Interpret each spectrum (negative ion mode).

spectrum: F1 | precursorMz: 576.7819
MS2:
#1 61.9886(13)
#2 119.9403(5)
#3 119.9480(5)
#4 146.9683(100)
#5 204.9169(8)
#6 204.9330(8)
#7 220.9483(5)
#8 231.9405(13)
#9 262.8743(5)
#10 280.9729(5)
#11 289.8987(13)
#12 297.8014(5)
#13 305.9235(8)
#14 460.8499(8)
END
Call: Likely inorganic or metal-containing ion. Estimated probability 0.65. Elutes at 5 s.

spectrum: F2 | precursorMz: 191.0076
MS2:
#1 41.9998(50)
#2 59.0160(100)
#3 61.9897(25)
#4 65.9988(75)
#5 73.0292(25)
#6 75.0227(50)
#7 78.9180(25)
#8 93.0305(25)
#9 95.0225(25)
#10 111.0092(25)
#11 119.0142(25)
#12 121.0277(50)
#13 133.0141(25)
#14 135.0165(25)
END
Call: Precursor loses H3PO4 to 93.0305. Small ions: 111.0092 C5H3O3-. No confident formula. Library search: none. Elutes at 11 s.

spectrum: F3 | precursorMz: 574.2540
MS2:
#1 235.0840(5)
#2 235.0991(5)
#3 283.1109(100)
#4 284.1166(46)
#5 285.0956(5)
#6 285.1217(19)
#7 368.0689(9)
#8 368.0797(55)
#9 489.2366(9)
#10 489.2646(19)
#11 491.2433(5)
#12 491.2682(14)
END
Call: Formula candidates: C30H41NO8P- (100% of fragment height). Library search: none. Elutes at 21 s.

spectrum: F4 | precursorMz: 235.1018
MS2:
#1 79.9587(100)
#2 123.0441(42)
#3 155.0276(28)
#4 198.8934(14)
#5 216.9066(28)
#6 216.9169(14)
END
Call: Formula candidates: C10H19O4S- (48% of fragment height). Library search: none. Elutes at 21 s.

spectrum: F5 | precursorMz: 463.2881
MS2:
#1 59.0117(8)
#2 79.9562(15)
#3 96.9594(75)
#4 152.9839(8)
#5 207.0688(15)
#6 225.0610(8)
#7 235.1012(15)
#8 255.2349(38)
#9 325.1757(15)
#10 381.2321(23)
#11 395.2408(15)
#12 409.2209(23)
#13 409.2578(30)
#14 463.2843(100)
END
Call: Precursor loses 3 H2O to 409.2578. Formula candidates: C27H43O4S- (68% of fragment height). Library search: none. Elutes at 24 s.

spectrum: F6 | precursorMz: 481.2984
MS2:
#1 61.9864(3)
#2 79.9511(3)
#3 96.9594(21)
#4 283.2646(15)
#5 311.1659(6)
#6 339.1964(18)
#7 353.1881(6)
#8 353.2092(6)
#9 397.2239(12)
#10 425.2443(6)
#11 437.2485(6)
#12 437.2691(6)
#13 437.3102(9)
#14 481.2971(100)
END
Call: Ion formula probably C27H45O5S-. Elutes at 25 s.

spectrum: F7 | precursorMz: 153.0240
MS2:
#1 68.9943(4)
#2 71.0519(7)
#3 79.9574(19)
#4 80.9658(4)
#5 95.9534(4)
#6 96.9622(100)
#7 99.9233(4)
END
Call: Ion C4H9O4S-, likely [M-H]- of C4H10O4S; structure open. Much of the strong signal is not assigned to this ion. Elutes at 28 s.

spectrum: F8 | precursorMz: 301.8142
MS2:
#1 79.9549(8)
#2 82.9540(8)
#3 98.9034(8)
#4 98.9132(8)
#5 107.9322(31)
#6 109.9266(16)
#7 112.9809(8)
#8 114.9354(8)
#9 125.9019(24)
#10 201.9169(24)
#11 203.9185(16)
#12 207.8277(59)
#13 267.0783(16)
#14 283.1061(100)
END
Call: Likely inorganic or metal-containing ion. Estimated probability 0.65. Elutes at 28 s.

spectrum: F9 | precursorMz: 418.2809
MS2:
#1 59.0140(100) C2H3O2-
#2 60.0188(12)
#3 132.9981(3)
END
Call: Ion formula probably C21H40NO7-. Estimated probability 0.65. Elutes at 32 s.

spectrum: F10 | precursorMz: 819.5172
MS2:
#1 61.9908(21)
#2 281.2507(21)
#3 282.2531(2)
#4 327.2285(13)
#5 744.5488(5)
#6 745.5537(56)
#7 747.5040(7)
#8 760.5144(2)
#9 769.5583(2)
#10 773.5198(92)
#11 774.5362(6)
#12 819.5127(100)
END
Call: Ion formula probably C46H76O10P-. The call may need more than this one scan. Elutes at 34 s.

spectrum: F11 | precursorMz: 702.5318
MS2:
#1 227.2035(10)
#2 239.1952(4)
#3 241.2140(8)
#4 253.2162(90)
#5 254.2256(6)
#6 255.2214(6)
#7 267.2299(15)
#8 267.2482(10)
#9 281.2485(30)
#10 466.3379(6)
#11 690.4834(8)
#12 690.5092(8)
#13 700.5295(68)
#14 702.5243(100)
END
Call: Ion formula probably C39H75NO7P-. What was isolated is the M+2 isotope of that ion. Estimated probability 0.51. Elutes at 37 s.

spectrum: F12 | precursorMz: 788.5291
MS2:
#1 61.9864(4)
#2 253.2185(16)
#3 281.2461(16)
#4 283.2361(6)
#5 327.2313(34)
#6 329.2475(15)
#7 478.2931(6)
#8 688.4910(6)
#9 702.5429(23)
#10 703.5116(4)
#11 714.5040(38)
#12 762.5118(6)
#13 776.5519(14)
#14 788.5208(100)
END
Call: No confident formula. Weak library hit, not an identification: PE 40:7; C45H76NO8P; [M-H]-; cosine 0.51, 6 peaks. Elutes at 37 s.

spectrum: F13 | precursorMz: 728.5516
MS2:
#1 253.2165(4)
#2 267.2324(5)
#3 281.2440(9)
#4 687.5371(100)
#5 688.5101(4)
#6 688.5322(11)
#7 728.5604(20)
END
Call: Ion formula probably C41H77NO7P-. What was isolated is the M+2 isotope of that ion. Estimated probability 0.63. Elutes at 38 s.

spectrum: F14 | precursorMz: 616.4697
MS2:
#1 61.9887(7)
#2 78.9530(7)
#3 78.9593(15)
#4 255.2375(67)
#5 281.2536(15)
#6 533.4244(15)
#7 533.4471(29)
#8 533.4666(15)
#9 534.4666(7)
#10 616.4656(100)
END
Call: Ion formula probably C34H67NO6P-. Elutes at 40 s.

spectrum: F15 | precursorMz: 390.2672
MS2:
#1 59.0139(100) C2H3O2-
#2 60.0166(12)
#3 61.9865(3)
#4 80.9633(6)
#5 132.9964(3)
#6 255.2351(3)
#7 283.2648(3)
#8 390.2704(47) precursor
END
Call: Tentatively Tau-C18:0, CCCCCCCCCCCCCCCCCC(=O)NCCS(=O)(=O)O or a related isomer (C20H41NO4S, [M-H]-). Estimated probability 0.69. Elutes at 42 s.
Structure candidates for C20H41NO4S [M-H]-, most likely first: Tau-C18:0, CCCCCCCCCCCCCCCCCC(=O)NCCS(=O)(=O)O, p=0.46 | not listed, p=0.54

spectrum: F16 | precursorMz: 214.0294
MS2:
#1 41.9990(7) CNO-
#2 61.9876(100)
#3 68.9944(22)
#4 79.9601(15)
#5 84.9769(7)
#6 129.0528(7)
#7 134.0096(15)
#8 134.0356(7) C6H4N3O- loss of CH4O2S
#9 134.8714(7)
#10 159.8924(15)
END
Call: Ion formula probably C7H8N3O3S-. Estimated probability 0.58. Elutes at 43 s.

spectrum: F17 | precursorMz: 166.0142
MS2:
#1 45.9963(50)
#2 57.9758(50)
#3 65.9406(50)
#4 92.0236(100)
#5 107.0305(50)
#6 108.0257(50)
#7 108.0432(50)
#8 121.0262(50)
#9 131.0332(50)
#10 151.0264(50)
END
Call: Ion formula probably C7H4NO4-. Much of the strong signal is not assigned to this ion. Elutes at 45 s.

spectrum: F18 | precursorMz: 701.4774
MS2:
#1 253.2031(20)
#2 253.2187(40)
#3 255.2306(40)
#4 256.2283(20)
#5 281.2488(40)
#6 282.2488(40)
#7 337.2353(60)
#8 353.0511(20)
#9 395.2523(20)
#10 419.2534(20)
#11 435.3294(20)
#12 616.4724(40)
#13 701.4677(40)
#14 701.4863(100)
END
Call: Ion formula probably C38H70O9P-. The spectrum may be mixed. Elutes at 47 s.

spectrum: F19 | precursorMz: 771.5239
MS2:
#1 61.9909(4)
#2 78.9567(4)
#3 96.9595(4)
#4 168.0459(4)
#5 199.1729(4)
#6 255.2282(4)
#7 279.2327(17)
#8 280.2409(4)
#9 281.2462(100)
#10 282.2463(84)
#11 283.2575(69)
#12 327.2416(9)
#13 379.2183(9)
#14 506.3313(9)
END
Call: No confident formula. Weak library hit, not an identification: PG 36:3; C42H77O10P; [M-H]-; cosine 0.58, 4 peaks. Elutes at 49 s.

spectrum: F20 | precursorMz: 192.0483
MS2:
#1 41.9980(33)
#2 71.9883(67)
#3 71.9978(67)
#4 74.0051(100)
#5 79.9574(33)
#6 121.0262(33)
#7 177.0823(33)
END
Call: Composition C10H10NOS-; not identified further. A better scan would help confirm this. Much of the strong signal is not assigned to this ion. Elutes at 49 s.

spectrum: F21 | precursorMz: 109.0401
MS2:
#1 40.0212(20)
#2 49.9994(20)
#3 50.0034(20) C3N- loss of C2H5NO
#4 52.0205(40) C3H2N- loss of C2H3NO
#5 64.0185(20) C4H2N- loss of CH3NO
#6 65.0128(40)
#7 66.0273(20)
#8 68.0139(100) C3H2NO- loss of C2H3N
#9 79.0291(60) C4H3N2- loss of CH2O
#10 80.0379(40)
#11 81.0429(40)
#12 81.9537(40)
END
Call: Ion formula probably C5H5N2O-. Estimated probability 0.59. Elutes at 65 s.
Structure candidates for C5H6N2O [M-H]-, most likely first: Imidazole-4-acetaldehyde, O=CCc1c[nH]cn1, p=0.12 | not listed, p=0.88

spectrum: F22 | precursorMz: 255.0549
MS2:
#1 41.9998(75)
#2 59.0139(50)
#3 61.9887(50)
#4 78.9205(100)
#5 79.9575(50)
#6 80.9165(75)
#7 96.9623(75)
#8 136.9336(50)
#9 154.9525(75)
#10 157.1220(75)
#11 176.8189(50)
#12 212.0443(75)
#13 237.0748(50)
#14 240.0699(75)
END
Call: Small ions: 59.0139 C2H3O2-. No confident formula. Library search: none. Elutes at 67 s.

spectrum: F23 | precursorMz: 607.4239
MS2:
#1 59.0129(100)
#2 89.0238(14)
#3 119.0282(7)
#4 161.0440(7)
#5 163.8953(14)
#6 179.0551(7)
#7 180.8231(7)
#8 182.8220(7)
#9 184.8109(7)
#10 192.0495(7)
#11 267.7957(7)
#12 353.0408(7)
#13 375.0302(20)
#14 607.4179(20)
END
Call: Small ions: 89.0238 C3H5O3-, 59.0129 C2H3O2-. No confident formula. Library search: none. Elutes at 72 s.

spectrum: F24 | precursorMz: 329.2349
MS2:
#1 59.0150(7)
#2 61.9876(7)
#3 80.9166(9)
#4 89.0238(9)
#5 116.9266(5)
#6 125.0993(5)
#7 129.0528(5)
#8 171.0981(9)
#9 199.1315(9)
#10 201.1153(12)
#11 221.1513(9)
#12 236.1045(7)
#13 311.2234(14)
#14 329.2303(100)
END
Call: Precursor loses H2O to 311.2234. Small ions: 89.0238 C3H5O3-, 59.0150 C2H3O2-. No confident formula. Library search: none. Elutes at 84 s.

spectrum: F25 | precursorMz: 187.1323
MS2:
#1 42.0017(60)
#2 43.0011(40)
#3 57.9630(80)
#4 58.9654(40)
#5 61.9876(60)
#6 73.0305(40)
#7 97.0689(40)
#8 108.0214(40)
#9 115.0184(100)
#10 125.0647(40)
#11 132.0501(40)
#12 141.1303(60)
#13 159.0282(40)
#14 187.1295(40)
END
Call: Composition C10H19O3-; not identified further. A better scan would help confirm this. Much of the strong signal is not assigned to this ion. The spectrum may be mixed. Elutes at 90 s.

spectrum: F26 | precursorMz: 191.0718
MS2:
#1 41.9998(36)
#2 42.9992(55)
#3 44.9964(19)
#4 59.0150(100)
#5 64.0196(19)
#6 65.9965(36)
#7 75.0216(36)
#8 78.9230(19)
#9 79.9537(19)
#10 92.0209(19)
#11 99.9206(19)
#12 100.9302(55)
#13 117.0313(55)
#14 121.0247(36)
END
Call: Small ions: 59.0150 C2H3O2-. No confident formula. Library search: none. The spectrum may be mixed. Elutes at 99 s.

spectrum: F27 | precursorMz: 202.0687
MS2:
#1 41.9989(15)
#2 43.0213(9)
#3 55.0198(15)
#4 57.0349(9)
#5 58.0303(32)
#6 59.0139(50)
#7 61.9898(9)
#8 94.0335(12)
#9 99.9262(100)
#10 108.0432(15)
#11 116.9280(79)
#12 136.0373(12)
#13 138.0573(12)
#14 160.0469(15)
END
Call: Small ions: 138.0573 C7H8NO2-, 59.0139 C2H3O2-, 58.0303 C2H4NO-, 57.0349 C3H5O-. No confident formula. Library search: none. The spectrum may be mixed. Elutes at 104 s.

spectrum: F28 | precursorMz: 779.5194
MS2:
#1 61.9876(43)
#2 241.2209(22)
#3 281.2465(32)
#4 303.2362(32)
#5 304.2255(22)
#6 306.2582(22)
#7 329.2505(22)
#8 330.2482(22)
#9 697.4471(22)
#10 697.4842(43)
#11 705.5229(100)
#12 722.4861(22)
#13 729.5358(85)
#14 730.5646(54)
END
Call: Precursor loses C2H2O3 to 705.5229. No confident formula. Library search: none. Elutes at 105 s.

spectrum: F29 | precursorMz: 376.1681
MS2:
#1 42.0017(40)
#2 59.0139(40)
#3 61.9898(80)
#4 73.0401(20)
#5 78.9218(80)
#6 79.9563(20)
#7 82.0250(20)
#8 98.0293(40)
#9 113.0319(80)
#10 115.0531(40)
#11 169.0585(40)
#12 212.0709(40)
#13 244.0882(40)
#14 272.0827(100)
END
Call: Small ions: 73.0401 C2H5N2O-, 59.0139 C2H3O2-. No confident formula. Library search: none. Elutes at 107 s.

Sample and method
Source: Homo sapiens
Acquired on: ABI Sciex 6600 TripleTOF
Genotype: wild type
Strain: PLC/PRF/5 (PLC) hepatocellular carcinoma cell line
Material: Cultured cells
This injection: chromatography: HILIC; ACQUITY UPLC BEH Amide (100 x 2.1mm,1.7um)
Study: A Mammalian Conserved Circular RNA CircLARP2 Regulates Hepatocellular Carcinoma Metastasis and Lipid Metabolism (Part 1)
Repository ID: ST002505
